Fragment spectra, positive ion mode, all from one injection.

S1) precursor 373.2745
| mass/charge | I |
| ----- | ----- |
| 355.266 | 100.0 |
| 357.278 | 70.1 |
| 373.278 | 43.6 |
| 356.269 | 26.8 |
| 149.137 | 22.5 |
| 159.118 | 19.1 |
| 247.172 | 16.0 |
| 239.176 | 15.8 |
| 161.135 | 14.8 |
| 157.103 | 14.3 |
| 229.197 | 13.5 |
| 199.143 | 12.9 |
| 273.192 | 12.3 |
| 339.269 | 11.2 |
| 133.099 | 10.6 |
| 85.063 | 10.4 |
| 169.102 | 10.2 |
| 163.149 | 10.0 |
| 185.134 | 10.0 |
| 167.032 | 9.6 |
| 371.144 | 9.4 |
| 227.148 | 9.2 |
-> Composition C24H37O3+; not identified further. Elutes at 347 s.

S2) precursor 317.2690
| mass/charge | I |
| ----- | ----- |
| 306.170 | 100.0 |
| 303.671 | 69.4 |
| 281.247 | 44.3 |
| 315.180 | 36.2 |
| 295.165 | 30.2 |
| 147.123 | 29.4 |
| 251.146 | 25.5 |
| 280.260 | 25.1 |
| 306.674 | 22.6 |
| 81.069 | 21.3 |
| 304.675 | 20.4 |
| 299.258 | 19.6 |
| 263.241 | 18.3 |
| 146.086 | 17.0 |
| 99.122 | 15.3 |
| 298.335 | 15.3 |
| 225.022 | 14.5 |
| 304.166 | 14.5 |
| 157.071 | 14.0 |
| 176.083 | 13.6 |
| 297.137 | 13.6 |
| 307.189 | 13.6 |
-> Best ion formula, uncertain: C18H37O4+. Some main peaks are unassigned, so the spectrum may be mixed. Elutes at 357 s.

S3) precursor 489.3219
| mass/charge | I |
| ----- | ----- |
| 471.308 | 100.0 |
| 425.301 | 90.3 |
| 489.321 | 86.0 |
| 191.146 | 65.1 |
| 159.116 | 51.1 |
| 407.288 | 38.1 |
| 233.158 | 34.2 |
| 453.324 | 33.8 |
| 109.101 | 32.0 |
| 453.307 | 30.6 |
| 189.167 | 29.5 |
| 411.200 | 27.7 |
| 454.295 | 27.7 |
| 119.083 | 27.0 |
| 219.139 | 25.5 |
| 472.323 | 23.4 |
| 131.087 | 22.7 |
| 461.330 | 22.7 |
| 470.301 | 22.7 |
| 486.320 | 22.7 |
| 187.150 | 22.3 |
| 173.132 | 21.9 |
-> Best ion formula, uncertain: C29H45O6+. Elutes at 349 s.

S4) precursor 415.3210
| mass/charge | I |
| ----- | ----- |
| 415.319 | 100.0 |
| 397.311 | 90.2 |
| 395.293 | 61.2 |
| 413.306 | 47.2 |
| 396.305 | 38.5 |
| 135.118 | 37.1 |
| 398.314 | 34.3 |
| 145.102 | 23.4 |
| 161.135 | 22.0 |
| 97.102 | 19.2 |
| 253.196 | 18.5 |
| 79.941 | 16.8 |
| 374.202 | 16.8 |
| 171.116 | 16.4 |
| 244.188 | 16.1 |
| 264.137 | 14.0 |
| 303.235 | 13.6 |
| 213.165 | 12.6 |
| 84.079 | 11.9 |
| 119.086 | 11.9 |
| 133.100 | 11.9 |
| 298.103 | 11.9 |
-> Composition C27H43O3+; not identified further. Elutes at 344 s.

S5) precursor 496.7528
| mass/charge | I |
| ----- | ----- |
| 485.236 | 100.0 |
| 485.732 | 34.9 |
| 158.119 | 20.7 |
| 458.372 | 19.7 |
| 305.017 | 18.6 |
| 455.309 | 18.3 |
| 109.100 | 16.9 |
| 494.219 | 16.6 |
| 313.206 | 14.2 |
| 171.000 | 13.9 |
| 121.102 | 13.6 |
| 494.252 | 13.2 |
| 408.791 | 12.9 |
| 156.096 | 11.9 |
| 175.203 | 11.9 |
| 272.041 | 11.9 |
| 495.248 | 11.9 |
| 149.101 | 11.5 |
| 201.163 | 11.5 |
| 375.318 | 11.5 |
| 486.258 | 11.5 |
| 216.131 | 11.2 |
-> Fragments with one fitting formula: 158.119 C8H16NO2+, 121.102 C9H13+. Elutes at 355 s.

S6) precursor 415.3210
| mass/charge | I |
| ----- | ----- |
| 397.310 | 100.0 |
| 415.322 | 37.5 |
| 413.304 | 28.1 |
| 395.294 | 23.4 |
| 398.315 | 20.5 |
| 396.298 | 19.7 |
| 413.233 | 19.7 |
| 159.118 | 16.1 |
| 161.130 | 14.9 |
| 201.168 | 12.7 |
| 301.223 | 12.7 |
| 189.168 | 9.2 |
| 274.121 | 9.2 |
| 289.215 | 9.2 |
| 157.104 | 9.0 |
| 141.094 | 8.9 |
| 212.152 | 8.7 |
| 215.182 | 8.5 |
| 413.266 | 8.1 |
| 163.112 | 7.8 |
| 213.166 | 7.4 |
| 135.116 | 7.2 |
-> Composition C27H43O3+; not identified further. Elutes at 345 s.

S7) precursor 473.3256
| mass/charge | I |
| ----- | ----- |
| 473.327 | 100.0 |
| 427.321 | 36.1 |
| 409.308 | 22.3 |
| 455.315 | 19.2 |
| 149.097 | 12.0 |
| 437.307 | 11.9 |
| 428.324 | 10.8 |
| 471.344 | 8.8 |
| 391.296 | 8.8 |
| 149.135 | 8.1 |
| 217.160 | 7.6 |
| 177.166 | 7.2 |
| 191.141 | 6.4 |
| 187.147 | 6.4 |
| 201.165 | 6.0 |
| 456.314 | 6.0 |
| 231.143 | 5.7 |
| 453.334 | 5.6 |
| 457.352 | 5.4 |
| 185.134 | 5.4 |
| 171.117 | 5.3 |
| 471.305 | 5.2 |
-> Ion C29H45O5+, likely [M+H]+ of C29H44O5; structure open. Elutes at 358 s.
Peak formulas, by exact mass: 473.327 C29H45O5+ (precursor); 455.315 C29H43O4+; 437.307 C29H41O3+; 427.321 C28H43O3+; 409.308 C28H41O2+; 217.160 C15H21O+; 201.165 C15H21+; 187.147 C14H19+; 185.134 C14H17+; 171.117 C13H15+; 149.097 C10H13O+

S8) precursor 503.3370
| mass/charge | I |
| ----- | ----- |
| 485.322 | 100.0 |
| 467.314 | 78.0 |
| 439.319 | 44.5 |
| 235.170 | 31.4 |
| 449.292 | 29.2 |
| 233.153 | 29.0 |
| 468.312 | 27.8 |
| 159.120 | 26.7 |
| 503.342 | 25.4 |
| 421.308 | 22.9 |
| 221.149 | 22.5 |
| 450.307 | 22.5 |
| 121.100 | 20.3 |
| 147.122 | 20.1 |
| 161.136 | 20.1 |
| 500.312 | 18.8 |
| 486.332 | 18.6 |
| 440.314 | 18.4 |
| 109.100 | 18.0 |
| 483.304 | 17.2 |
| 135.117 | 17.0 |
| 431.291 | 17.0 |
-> Composition C30H47O6+; not identified further. Elutes at 346 s.
Peak formulas, by exact mass: 503.342 C30H47O6+ (precursor); 467.314 C30H43O4+; 449.292 C26H41O6+; 439.319 C29H43O3+; 421.308 C29H41O2+; 235.170 C15H23O2+; 233.153 C15H21O2+; 135.117 C10H15+; 121.100 C9H13+

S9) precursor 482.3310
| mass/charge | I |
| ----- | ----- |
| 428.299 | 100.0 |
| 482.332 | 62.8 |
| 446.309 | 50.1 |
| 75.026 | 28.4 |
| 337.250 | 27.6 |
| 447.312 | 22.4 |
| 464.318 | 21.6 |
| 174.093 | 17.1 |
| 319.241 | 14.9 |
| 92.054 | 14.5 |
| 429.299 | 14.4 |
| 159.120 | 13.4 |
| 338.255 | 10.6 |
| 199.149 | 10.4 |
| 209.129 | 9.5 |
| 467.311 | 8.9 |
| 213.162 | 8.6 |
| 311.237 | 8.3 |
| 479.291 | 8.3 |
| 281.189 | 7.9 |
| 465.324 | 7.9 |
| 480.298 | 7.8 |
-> Tentatively CSCCNC(=O)CCC(C)C1CCC2C3C(O)CC4CC(O)CCC4(C)C3CC(O)C12C or a related isomer (C27H47NO4S, [M+H]+). Likely class: Steroids and steroid derivatives. Elutes at 352 s.
Peak formulas, by exact mass: 482.332 C27H48NO4S+ (precursor); 464.318 C27H46NO3S+; 446.309 C27H44NO2S+; 428.299 C27H42NOS+; 319.241 C24H31+; 199.149 C15H19+; 174.093 C11H12NO+; 159.120 C9H19S+; 92.054 C3H10NS+; 75.026 C3H7S+
Candidates for C27H47NO4S [M+H]+, with the chance of each: CSCCNC(=O)CCC(C)C1CCC2C3C(O)CC4CC(O)CCC4(C)C3CC(O)C12C 41%; CSCCNC(=O)CCC(C)C1CCC2C3C(O)C(O)C4CC(O)CCC4(C)C3CCC12C 12%; none of these 47%

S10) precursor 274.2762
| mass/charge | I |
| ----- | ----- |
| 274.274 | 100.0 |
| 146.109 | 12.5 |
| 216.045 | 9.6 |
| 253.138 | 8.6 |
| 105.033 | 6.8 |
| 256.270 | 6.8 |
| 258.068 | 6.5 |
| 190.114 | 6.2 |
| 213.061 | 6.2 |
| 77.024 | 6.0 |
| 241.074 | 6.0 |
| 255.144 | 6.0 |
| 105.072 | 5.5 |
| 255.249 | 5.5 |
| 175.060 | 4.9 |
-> Best ion formula, uncertain: C16H36NO2+. This scan alone may not settle the call. Elutes at 349 s.

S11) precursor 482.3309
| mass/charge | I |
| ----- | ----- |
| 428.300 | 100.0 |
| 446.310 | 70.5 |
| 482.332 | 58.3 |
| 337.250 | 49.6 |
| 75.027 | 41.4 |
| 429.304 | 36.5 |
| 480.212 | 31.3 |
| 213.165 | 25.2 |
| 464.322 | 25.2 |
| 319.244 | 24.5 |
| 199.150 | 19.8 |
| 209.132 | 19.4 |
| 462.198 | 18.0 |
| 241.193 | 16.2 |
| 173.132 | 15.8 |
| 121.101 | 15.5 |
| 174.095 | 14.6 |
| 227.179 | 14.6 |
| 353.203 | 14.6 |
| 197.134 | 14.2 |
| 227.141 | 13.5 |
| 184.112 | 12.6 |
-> Tentatively CSCCNC(=O)CCC(C)C1CCC2C3C(O)CC4CC(O)CCC4(C)C3CC(O)C12C or a related isomer (C27H47NO4S, [M+H]+). Likely class: Steroids and steroid derivatives. This scan alone may not settle the call. Elutes at 350 s.
Peak formulas, by exact mass: 482.332 C27H48NO4S+ (precursor); 464.322 C27H46NO3S+; 446.310 C27H44NO2S+; 428.300 C27H42NOS+; 227.179 C17H23+; 213.165 C16H21+; 209.132 C16H17+; 197.134 C15H17+; 184.112 C13H14N+; 174.095 C8H16NOS+; 173.132 C13H17+; 121.101 C9H13+; 75.027 C3H7S+
Candidates for C27H47NO4S [M+H]+, with the chance of each: CSCCNC(=O)CCC(C)C1CCC2C3C(O)CC4CC(O)CCC4(C)C3CC(O)C12C 37%; CSCCNC(=O)CCC(C)C1CCC2C3C(O)C(O)C4CC(O)CCC4(C)C3CCC12C 11%; none of these 52%

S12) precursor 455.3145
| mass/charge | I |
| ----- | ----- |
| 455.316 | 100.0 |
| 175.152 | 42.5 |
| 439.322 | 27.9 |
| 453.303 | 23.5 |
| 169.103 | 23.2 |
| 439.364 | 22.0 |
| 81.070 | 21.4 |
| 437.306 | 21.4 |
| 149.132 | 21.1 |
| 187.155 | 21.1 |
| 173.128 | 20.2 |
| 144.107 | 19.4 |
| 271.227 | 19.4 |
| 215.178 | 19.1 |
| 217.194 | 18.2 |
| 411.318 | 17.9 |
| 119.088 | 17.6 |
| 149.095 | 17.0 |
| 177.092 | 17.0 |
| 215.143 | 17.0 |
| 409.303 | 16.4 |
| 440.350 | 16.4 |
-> Best ion formula, uncertain: C29H43O4+. This scan alone may not settle the call. Elutes at 356 s.

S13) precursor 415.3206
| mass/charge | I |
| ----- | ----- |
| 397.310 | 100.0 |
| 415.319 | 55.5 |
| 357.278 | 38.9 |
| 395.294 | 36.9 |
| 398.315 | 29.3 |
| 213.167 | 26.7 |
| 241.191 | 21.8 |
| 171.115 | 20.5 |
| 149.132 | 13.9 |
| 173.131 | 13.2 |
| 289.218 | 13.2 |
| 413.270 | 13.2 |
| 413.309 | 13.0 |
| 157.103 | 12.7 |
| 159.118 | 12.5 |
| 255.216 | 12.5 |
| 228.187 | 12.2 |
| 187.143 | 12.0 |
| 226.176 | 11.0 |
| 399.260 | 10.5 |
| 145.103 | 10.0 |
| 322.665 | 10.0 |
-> Composition C27H43O3+; not identified further. Elutes at 346 s.

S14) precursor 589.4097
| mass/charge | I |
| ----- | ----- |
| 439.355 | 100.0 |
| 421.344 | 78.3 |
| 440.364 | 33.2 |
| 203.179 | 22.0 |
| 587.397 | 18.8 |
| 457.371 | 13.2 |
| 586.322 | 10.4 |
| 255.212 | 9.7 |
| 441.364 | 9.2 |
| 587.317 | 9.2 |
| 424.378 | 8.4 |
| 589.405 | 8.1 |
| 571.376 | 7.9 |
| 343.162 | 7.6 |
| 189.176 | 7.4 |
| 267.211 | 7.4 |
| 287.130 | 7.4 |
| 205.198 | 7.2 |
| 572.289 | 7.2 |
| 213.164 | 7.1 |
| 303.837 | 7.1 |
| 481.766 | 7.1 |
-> Best ion formula, uncertain: C35H57O7+. Elutes at 356 s.
Peak formulas, by exact mass: 589.405 C35H57O7+ (precursor); 457.371 C30H49O3+; 439.355 C30H47O2+; 421.344 C30H45O+; 287.130 C17H19O4+; 267.211 C20H27+; 255.212 C19H27+; 213.164 C16H21+; 203.179 C15H23+

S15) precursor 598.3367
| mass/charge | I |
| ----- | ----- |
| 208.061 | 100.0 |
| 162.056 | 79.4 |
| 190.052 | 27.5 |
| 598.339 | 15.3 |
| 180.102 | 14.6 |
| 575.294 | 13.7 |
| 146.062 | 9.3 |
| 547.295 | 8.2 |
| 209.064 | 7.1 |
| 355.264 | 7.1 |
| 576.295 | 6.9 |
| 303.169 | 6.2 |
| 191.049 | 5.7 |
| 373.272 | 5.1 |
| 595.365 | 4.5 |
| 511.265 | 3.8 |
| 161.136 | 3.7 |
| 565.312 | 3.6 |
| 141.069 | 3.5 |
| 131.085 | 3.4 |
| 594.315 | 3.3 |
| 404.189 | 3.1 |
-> Tentative formulas, best first: C27H53NO11P+ (82% of fragment height); C34H48NO8+ (79% of fragment height). Elutes at 358 s.

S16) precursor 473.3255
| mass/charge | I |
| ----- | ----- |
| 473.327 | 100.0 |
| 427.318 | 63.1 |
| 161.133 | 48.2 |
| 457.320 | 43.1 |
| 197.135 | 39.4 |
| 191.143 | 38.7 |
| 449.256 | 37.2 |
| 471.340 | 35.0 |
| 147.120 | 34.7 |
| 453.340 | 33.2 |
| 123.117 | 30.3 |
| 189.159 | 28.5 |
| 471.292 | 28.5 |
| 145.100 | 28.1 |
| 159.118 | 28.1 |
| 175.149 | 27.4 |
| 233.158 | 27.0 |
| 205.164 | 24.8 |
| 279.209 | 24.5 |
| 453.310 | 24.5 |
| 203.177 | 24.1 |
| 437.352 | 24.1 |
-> Best ion formula, uncertain: C29H45O5+. Some main peaks are unassigned, so the spectrum may be mixed. Elutes at 355 s.

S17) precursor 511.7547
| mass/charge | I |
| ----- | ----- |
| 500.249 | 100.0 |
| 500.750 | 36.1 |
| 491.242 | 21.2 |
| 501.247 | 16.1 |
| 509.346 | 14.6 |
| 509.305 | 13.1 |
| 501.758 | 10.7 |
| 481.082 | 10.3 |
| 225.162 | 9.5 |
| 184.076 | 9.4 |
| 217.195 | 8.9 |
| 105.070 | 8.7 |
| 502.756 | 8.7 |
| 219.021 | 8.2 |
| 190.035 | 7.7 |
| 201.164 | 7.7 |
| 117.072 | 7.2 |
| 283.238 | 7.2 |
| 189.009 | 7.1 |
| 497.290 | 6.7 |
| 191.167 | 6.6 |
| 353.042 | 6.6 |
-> Fragments with one fitting formula: 105.070 C8H9+. Elutes at 346 s.

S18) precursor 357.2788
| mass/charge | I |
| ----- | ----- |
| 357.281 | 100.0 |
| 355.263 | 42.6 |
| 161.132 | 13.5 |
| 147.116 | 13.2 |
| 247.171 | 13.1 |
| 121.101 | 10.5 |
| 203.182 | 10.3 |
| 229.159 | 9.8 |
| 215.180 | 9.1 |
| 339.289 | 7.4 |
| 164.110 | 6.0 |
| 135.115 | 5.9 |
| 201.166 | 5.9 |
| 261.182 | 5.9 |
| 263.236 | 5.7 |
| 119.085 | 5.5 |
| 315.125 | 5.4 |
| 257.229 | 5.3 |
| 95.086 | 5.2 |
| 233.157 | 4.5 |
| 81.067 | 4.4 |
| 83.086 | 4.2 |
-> Best ion formula, uncertain: C24H37O2+. May be an in-source fragment. Elutes at 347 s.

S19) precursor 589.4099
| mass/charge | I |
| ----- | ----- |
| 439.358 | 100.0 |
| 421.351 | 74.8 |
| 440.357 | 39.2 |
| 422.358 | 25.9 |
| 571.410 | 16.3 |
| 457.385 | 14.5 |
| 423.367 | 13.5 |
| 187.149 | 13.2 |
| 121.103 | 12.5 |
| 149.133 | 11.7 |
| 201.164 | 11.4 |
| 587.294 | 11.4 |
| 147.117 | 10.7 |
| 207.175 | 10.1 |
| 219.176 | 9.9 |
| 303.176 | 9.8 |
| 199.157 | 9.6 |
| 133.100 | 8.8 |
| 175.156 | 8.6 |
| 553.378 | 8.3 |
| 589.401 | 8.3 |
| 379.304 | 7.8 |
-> Best ion formula, uncertain: C35H57O7+. Elutes at 355 s.
Peak formulas, by exact mass: 457.385 C34H49+; 439.358 C30H47O2+; 423.367 C30H47O+; 303.176 C22H23O+; 219.176 C15H23O+; 207.175 C14H23O+; 201.164 C15H21+; 187.149 C14H19+; 149.133 C11H17+; 147.117 C11H15+; 121.103 C9H13+

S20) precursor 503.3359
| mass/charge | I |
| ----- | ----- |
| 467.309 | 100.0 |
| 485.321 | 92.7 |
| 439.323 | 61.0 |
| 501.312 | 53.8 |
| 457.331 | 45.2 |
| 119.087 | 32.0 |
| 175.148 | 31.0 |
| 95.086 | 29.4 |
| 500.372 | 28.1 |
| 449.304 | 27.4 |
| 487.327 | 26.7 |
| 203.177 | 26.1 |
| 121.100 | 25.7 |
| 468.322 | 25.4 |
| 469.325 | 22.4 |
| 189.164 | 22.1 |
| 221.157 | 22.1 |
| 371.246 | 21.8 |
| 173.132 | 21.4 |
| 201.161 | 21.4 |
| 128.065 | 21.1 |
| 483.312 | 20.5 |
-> Composition C30H47O6+; not identified further. Elutes at 343 s.

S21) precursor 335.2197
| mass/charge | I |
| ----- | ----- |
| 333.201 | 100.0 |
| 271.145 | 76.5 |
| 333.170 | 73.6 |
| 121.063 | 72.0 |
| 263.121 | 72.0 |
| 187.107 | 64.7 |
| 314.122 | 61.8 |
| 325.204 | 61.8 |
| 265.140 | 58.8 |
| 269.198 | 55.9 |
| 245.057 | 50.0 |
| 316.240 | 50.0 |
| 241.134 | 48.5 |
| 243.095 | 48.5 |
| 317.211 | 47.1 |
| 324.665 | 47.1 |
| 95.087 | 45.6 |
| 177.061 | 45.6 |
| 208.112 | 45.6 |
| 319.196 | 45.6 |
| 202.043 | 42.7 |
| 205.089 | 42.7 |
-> Best ion formula, uncertain: C20H31O4+. This scan alone may not settle the call. Some main peaks are unassigned, so the spectrum may be mixed. Elutes at 348 s.

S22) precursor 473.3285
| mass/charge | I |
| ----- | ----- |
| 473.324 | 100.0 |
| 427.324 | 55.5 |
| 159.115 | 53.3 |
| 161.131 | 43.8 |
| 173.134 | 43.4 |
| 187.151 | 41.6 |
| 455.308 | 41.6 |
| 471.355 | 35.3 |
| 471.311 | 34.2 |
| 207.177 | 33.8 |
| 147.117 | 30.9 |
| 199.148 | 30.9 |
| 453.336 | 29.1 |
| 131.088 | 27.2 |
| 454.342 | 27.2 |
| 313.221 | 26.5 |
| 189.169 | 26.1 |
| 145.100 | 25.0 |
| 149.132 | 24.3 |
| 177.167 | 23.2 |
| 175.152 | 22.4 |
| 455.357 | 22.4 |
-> Best ion formula, uncertain: C29H45O5+. Elutes at 354 s.

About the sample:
Source: Mus musculus
Mass spectrometer: maXis
Preparation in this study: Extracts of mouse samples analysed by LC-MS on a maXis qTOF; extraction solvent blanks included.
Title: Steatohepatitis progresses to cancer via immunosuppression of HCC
Tags: HCC, NAFLD, NASH
